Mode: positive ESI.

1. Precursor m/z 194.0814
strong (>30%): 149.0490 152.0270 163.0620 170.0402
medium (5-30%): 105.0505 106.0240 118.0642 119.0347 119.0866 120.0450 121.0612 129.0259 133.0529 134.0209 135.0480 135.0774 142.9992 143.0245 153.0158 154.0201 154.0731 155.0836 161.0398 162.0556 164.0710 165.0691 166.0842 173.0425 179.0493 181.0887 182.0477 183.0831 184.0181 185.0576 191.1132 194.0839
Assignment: Precursor loses CH2O to 164.0710, CH4O to 162.0556. Assigned ions: 164.0710 C9H10NO2+, 162.0556 C9H8NO2+. Ion formula C10H12NO3+; adduct and structure open. RT 7.2 min.

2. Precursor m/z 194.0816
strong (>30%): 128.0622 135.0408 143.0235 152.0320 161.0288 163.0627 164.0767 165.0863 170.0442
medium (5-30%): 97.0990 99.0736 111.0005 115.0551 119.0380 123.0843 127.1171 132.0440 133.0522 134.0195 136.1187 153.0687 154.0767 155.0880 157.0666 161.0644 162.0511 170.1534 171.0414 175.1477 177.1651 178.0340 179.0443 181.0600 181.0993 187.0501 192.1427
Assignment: Ion formula C10H12NO3+; adduct and structure open. A better scan would help confirm this. Much of the strong signal is not assigned to this ion. RT 7.2 min.

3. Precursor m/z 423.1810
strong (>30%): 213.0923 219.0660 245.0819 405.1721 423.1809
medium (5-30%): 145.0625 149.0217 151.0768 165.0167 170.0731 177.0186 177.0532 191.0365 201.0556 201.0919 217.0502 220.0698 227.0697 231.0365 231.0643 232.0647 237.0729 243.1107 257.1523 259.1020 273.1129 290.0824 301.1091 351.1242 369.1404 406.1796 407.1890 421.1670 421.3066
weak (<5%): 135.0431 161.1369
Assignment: Ion formula C25H27O6+; adduct and structure open. A better scan would help confirm this. RT 7.2 min.

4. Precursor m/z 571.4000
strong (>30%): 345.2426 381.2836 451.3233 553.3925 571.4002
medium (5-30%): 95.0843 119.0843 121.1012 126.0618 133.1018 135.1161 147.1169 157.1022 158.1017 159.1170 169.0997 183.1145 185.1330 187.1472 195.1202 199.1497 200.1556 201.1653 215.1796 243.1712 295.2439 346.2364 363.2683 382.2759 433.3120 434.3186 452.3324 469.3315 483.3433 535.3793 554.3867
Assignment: Precursor loses 2 H2O to 535.3793. Tentative composition C35H55O6+. A better scan would help confirm this. RT 7.2 min.

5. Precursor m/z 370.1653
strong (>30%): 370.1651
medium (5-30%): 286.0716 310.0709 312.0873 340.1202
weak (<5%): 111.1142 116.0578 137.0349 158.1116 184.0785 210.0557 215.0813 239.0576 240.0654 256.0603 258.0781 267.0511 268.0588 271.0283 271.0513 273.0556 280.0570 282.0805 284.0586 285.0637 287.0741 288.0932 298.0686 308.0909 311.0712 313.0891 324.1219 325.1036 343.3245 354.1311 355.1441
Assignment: Tentative composition C21H24NO5+. A better scan would help confirm this. Estimated probability 0.82. RT 7.2 min.

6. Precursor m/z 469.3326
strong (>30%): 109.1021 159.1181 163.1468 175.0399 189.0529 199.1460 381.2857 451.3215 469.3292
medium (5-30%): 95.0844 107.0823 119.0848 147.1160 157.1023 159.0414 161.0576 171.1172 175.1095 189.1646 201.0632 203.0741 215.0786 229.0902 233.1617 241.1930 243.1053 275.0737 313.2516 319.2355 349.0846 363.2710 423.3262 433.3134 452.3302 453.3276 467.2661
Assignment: Precursor loses H2O to 451.3215, CH2O2 to 423.3262. Peaks explained: 451.3215 C30H43O3+, 175.0399 C10H7O3+. Tentative composition C30H45O4+. RT 7.2 min.

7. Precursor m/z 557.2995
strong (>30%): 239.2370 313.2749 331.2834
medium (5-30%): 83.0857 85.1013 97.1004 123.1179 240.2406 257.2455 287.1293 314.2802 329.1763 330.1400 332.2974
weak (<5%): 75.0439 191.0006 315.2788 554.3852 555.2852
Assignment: Main product ions: 313.2749 C19H37O3+, 239.2370 C16H31O+. A weak lead: SQMG 16:0, C25H48O11S, [M+H]+. Estimated probability 0.63. RT 7.2 min.

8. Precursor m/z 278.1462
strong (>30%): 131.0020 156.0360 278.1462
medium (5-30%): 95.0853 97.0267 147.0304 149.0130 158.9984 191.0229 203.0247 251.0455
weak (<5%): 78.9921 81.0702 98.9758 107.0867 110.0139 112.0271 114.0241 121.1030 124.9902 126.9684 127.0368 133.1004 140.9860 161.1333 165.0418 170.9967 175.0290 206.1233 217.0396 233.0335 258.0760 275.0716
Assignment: By mass alone: 95.0853 C7H11+, 81.0702 C6H9+. RT 7.3 min.

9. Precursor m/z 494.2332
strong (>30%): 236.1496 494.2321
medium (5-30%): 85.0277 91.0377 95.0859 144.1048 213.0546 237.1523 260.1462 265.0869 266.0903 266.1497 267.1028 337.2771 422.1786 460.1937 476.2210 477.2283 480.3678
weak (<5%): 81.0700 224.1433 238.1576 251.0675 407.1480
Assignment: Precursor loses H2O to 476.2210. By mass alone: 95.0859 C7H11+, 85.0277 C4H5O2+. RT 7.3 min.

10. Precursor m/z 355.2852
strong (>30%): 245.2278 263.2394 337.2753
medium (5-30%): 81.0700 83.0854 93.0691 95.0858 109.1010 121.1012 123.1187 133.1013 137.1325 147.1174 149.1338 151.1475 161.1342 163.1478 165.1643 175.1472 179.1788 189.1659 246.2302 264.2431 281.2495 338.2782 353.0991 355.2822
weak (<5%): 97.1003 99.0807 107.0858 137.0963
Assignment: Precursor loses H2O to 337.2753. Ion formula C21H39O4+; adduct and structure open. A better scan would help confirm this. RT 7.3 min.

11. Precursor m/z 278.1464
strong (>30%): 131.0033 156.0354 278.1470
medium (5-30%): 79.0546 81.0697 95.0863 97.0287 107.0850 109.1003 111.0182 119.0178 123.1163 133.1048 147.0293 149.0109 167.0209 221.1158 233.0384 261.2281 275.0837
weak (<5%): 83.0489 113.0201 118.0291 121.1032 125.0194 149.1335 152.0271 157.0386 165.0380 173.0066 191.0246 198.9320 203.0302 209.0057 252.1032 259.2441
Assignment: By mass alone: 123.1163 C9H15+, 111.0182 C4H3N2O2+, 107.0850 C8H11+, 97.0287 C5H5O2+, 83.0489 C5H7O+, 81.0697 C6H9+, 79.0546 C6H7+. RT 7.3 min.

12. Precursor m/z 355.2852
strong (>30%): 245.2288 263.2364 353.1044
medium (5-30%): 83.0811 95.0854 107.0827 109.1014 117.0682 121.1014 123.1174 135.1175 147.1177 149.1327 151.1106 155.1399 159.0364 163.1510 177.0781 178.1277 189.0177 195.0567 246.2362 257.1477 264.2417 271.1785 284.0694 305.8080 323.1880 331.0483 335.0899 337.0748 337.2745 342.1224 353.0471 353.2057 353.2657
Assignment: Precursor loses H2O to 337.2745. Main product ions: 337.2745 C21H37O3+, 263.2364 C18H31O+, 149.1327 C11H17+, 147.1177 C11H15+, 121.1014 C9H13+, 95.0854 C7H11+. Ion formula C21H39O4+; adduct and structure open. RT 7.3 min.

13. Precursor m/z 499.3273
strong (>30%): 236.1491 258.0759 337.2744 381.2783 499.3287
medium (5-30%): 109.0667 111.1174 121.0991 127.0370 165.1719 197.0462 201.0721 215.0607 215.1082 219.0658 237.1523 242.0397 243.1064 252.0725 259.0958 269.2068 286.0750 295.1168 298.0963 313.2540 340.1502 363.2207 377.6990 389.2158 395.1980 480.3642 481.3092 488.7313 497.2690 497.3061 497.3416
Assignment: Precursor loses C6H10O5 to 337.2744. Tentative composition C27H47O8+. A better scan would help confirm this. RT 7.3 min.

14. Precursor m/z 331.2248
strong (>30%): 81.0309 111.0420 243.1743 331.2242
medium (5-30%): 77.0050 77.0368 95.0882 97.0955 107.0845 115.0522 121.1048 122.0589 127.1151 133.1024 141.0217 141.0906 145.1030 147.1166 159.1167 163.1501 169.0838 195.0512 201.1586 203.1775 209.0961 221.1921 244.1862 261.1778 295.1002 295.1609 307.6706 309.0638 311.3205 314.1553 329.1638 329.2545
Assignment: By mass alone: 159.1167 C12H15+, 147.1166 C11H15+. RT 7.3 min.

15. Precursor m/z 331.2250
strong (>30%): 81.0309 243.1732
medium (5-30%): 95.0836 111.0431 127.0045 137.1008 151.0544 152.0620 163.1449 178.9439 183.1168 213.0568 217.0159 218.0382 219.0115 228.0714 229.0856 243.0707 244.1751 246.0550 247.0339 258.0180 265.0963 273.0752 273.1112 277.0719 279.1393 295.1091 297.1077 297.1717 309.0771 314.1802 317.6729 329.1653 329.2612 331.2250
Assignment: Tentative composition C19H32NaO3+. A better scan would help confirm this. RT 7.4 min.

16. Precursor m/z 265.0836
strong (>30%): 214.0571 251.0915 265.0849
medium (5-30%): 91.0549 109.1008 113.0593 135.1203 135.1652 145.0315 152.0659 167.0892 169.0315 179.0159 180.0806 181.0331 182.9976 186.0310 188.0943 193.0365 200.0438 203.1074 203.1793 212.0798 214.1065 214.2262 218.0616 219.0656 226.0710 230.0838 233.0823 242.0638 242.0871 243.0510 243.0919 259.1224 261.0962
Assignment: Tentative composition C15H14NaO3+. Much of the strong signal is not assigned to this ion. RT 7.4 min.

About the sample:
Organism or sample type: Citrus sinensis
MS platform: maXis 4G
Preparation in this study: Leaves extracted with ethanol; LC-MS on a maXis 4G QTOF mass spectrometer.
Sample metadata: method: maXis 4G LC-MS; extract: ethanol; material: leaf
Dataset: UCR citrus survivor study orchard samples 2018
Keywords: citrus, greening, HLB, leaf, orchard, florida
